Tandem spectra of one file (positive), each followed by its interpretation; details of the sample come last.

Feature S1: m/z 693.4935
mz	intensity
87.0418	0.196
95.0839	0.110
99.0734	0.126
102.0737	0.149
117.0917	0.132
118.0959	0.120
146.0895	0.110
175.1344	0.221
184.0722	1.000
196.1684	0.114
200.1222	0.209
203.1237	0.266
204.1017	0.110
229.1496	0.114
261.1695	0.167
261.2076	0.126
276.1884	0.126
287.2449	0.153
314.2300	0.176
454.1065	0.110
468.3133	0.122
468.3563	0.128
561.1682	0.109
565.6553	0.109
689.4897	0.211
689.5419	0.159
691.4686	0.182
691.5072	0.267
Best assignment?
Small ions: 118.0959 C4H12N3O+, 117.0917 C6H13O2+. Formula: undetermined. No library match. It comes off at 9.8 min.

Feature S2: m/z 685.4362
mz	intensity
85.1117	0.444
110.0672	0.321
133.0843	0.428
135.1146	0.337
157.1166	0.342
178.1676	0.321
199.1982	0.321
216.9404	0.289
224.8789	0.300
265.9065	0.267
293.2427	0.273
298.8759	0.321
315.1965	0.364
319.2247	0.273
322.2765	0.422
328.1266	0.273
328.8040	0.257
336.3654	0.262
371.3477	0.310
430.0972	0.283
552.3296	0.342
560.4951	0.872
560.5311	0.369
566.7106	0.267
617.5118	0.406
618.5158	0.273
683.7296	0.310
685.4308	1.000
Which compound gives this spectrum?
Best ion formula, uncertain: C42H63NaO4P+. This ion alone may not settle the call. Some main peaks are unassigned, so the spectrum may be mixed. It comes off at 12.7 min.

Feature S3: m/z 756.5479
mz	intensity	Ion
81.0711	0.093
86.0957	0.107	C5H12N+
90.9754	0.088
117.0851	0.096
119.0919	0.073
127.1438	0.086
129.9339	0.071
139.0831	0.072
175.1358	0.106
177.1635	0.086	C13H21+
183.8938	0.073
184.0719	1.000
185.0872	0.092
195.1427	0.083
215.9929	0.073
217.1865	0.082
257.2329	0.071
327.2211	0.108
553.0052	0.072
612.4198	0.087
613.4835	0.082
619.5215	0.083	C39H72O3P+
657.5035	0.074
697.4859	0.115
699.4839	0.073
709.5103	0.076	C41H74O7P+ (loss of CH5NO)
753.6049	0.077
754.5060	0.094
Which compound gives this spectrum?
A weak lead: PC 34:3, C42H78NO8P, [M+H]+. It comes off at 11.0 min.

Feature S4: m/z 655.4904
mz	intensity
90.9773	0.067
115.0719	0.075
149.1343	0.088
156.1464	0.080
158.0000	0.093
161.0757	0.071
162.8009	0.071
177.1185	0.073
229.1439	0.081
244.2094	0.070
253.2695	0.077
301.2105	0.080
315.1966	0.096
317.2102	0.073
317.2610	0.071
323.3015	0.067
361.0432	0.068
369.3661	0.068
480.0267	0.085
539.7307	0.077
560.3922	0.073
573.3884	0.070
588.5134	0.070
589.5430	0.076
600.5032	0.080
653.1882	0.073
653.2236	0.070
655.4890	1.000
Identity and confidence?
Best ion formula, uncertain: C39H68NaO6+. This spectrum alone may not be enough to confirm it. It comes off at 11.1 min.

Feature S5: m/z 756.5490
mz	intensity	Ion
87.0426	0.113	C4H7O2+
98.0708	0.108
101.0600	0.076	C5H9O2+
107.0885	0.095
124.0838	0.113
146.9816	0.181
164.0051	0.090
167.9773	0.165
184.0721	1.000
185.0754	0.179
233.1691	0.091
245.1917	0.097
257.2549	0.093
313.2933	0.094
333.2049	0.107	C20H29O4+
436.2985	0.077	C25H43NO3P+
441.2409	0.088	C23H38O6P+
442.2311	0.088	C22H37NO6P+
476.3442	0.077	C25H51NO5P+
484.2642	0.077
573.4825	0.087
574.4955	0.195
575.1787	0.081
614.3537	0.090
697.4894	0.104
698.4796	0.110
713.6346	0.078
753.6361	0.088
Which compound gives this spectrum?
C42H79NO8P+; most likely C42H78NO8P as [M+H]+. No structure assigned. It comes off at 12.1 min.

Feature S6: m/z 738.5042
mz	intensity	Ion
84.9319	0.206
85.9923	0.196
95.0819	0.203
120.9631	0.546
131.0691	0.190	C6H11O3+
132.0975	0.212
135.1166	0.219	C10H15+
164.0065	0.852	C2H8NNaO4P+
184.0744	1.000
184.0993	0.286
188.9989	0.212
190.0305	0.212
443.1550	0.238
512.1964	0.193
575.5034	0.466
576.5100	0.280
577.5118	0.360
597.2036	0.215
597.4819	0.569	C37H66NaO4+
609.3820	0.190	C32H59NaO7P+
643.6403	0.196
690.4393	0.206
695.4656	0.277	C37H69NaO8P+ (loss of C2H5N)
696.4668	0.486
735.4669	0.264
735.4766	0.341
736.4448	0.232
738.5045	0.431	precursor
Annotation?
Best ion formula, uncertain: C39H74NNaO8P+. It comes off at 12.0 min.

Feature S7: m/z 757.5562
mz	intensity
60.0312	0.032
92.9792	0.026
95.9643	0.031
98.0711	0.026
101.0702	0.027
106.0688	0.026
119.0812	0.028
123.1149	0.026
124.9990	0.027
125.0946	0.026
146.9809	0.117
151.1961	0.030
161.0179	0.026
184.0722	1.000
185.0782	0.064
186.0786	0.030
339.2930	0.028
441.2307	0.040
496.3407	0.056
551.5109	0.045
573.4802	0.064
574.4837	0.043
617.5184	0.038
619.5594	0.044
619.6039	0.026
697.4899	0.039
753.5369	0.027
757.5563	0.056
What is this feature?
A weak lead: PC 34:3, C42H78NO8P, [M+H]+. What was isolated is the M+1 isotope of that ion. It comes off at 13.0 min.

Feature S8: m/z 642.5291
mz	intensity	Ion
107.0803	0.108
125.0959	0.138	C8H13O+
171.1015	0.160	C9H15O3+
172.1040	0.125
175.0977	0.123
177.1171	0.119
179.1480	0.123
189.1180	0.114
198.1530	0.114
227.1262	1.000	C12H19O4+
228.1318	0.345
236.1434	0.127	C17H18N+
252.2674	0.136	C17H34N+
277.2162	0.233	C18H29O2+
296.2286	0.114
313.2759	0.226
349.2691	0.118
351.2511	0.317	C21H35O4+
383.3250	0.110
411.3506	0.138
412.3551	0.190
467.3740	0.187	C28H51O5+
483.3694	0.258	C28H51O6+
507.4154	0.118
514.3364	0.123
589.4836	0.151	C37H65O5+ (loss of 2 H2O + NH3)
590.4828	0.123
640.5266	0.140
Identity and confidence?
Best ion formula, uncertain: C37H72NO7+. It comes off at 10.2 min.

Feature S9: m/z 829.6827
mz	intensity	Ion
82.9234	0.053
86.0957	0.113	C5H12N+
98.9806	0.041
184.0730	1.000
185.0773	0.112
191.1452	0.058
233.0269	0.043
264.2664	0.086	C18H34N+
267.2567	0.040
274.1839	0.042
278.2176	0.040
278.9309	0.044
293.2122	0.042
305.9758	0.052
305.9983	0.055
313.2797	0.045
394.4343	0.042
613.4041	0.040
618.6108	0.064
631.6172	0.084
648.6429	0.062	C46H82N+
649.6293	0.047	C46H81O+
817.7211	0.045
825.4727	0.055
825.5820	0.045
826.6204	0.083
827.6562	0.061
829.6760	0.066	precursor
Annotation?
C47H94N2O7P+; most likely C47H90NO7P as [M+NH4]+. No structure assigned. A better scan would help confirm this. It comes off at 10.1 min.

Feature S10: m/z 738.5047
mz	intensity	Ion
86.0982	0.129
120.9645	0.362
135.1191	0.121
145.9933	0.328
164.0079	0.997	C2H8NNaO4P+
165.0097	0.221
165.1603	0.159
184.0720	0.440
200.1277	0.124	C10H18NO3+
219.2020	0.136
269.2390	0.124
405.2570	0.119
413.2065	0.374
441.2348	0.122
441.2597	0.131	C20H42O8P+
575.5025	0.795
576.5053	0.204
577.5161	0.127
597.4816	1.000	C37H66NaO4+
598.4929	0.352
599.5071	0.260
695.4606	0.154	C37H69NaO8P+ (loss of C2H5N)
696.4659	0.234
697.4968	0.203
734.4856	0.141
735.4688	0.273
736.4500	0.122
738.5085	0.779	precursor
Identity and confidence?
Best ion formula, uncertain: C39H74NNaO8P+. It comes off at 10.9 min.

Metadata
Organism listed for the study: Homo sapiens
MS platform: maXis
Preparation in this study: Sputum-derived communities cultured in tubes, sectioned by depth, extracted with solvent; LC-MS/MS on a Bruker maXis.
Material: sputum culture section
Dataset: 3D WinCF Tubes
